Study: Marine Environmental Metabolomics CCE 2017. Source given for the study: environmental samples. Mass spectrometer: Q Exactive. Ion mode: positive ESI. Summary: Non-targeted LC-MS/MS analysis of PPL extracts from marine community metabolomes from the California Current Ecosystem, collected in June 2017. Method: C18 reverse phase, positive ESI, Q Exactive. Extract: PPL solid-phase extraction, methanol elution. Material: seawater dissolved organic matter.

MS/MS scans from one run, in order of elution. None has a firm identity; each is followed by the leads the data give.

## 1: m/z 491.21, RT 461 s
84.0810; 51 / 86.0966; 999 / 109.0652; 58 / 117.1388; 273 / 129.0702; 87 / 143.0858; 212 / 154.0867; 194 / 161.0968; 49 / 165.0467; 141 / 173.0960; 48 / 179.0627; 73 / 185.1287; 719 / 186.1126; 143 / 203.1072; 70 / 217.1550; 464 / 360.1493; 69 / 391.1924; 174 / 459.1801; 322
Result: Fragments with one fitting formula: 143.0858 C11H11+, 117.1388 C6H17N2+, 86.0966 C5H12N+. Possible markers: 86.0966 (leucine or isoleucine immonium).

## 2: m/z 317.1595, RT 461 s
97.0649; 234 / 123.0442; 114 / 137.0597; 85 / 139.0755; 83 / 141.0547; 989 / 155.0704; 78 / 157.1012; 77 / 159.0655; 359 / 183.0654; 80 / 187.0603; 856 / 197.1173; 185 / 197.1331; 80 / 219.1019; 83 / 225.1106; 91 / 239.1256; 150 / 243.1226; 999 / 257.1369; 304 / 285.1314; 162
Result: Fragments with one fitting formula: 159.0655 C7H11O4+, 141.0547 C7H9O3+, 97.0649 C6H9O+.

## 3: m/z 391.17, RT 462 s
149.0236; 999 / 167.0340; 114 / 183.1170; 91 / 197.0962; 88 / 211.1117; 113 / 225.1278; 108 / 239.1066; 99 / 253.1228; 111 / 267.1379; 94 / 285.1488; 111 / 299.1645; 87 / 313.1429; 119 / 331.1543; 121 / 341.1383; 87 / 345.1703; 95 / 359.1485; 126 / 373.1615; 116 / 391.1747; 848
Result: Unassigned.

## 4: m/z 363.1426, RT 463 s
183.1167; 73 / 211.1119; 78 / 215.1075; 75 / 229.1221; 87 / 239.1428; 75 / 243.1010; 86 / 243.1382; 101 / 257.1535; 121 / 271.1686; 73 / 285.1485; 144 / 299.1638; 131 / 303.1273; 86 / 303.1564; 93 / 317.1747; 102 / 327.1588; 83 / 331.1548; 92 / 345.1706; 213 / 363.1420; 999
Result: No confident match or formula.

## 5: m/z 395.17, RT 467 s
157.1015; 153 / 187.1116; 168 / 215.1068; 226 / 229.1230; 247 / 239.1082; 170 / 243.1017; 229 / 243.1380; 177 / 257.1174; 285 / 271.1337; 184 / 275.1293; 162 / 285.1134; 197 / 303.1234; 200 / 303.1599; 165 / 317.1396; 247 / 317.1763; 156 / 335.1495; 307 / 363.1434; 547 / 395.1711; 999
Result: Unknown.

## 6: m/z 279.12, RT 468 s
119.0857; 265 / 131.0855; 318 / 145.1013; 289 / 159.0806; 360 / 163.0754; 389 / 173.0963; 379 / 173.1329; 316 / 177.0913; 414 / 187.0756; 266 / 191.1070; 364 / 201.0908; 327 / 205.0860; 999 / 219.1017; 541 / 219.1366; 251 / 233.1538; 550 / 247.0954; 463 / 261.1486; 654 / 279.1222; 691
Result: Fragments with one fitting formula: 119.0857 C9H11+.

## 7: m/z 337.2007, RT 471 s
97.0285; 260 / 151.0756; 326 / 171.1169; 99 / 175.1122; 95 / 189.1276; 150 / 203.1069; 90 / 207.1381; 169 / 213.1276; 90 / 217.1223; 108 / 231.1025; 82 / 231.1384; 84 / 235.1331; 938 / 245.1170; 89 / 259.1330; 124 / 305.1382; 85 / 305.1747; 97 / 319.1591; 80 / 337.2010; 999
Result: Fragments with one fitting formula: 171.1169 C13H15+, 97.0285 C5H5O2+.

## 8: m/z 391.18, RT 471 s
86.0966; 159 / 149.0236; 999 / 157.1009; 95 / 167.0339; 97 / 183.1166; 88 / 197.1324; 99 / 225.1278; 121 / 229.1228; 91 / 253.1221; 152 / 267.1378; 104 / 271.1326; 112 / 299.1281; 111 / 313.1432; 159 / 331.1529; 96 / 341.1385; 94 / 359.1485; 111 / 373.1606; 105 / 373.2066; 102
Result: Fragments with one fitting formula: 86.0966 C5H12N+. Possible markers: 86.0966 (leucine or isoleucine immonium).

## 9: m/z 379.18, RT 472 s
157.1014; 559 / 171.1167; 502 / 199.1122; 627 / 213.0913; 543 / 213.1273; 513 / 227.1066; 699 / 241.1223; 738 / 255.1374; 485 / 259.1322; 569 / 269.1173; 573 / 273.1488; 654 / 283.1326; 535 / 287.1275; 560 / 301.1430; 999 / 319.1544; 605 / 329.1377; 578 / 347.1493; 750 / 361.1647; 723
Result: Probably not a sample metabolite as such: calcium adduct ion, CaC16H34NO4Cl+. (p = 0.54)

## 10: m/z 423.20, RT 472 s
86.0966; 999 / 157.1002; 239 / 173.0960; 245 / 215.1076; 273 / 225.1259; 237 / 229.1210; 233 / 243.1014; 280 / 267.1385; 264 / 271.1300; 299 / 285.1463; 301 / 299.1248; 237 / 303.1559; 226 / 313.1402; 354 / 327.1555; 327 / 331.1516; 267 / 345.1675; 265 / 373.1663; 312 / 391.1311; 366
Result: Fragments with one fitting formula: 86.0966 C5H12N+. Possible markers: 86.0966 (leucine or isoleucine immonium).

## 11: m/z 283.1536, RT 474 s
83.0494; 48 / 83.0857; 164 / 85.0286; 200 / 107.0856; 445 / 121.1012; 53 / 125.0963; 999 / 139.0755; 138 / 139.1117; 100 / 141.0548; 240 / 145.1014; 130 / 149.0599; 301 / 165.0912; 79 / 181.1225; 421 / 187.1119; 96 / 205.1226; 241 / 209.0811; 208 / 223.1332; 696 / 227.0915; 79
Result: Fragments with one fitting formula: 141.0548 C7H9O3+, 125.0963 C8H13O+, 107.0856 C8H11+.

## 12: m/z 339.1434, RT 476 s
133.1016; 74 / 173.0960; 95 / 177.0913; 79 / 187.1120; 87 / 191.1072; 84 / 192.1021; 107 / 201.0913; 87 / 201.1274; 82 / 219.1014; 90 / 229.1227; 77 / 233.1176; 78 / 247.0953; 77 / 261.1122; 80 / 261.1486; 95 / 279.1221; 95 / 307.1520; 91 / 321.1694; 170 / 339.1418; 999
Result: Probably not a sample metabolite as such: calcium adduct ion, CaC15H27N2O2S+. (p = 0.55)

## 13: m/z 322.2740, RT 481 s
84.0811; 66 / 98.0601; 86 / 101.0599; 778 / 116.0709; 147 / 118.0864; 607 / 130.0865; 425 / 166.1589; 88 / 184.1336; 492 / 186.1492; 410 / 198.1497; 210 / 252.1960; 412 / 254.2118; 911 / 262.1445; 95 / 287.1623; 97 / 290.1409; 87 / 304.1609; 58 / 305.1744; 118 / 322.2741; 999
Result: Fragments with one fitting formula: 130.0865 C6H12NO2+, 118.0864 C5H12NO2+, 101.0599 C5H9O2+.

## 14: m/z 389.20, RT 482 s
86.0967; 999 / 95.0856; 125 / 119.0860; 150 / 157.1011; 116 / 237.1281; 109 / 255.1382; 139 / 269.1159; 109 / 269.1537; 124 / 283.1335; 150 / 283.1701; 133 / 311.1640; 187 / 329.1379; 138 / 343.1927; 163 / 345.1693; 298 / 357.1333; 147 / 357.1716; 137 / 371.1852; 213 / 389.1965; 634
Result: Fragments with one fitting formula: 119.0860 C9H11+, 95.0856 C7H11+, 86.0967 C5H12N+. Possible markers: 86.0967 (leucine or isoleucine immonium).

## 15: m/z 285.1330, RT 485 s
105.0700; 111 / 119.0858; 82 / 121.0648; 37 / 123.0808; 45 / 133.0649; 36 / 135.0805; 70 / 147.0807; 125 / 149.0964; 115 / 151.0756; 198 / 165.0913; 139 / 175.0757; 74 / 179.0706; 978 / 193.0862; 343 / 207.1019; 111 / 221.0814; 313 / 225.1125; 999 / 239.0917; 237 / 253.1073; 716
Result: Fragments with one fitting formula: 151.0756 C9H11O2+, 149.0964 C10H13O+, 105.0700 C8H9+.
